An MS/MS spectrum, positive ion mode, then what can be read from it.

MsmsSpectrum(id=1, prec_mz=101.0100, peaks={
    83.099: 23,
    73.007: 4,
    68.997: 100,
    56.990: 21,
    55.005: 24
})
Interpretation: Reads as inorganic or metal-containing ion. This scan alone may not settle the call. Estimated probability 0.78. Elutes at 1.5 min.

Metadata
Organism: Homo sapiens
Mass spectrometer: LTQ Orbitrap Velos (Thermo Scientific)
This injection: material: maternal plasma
Study: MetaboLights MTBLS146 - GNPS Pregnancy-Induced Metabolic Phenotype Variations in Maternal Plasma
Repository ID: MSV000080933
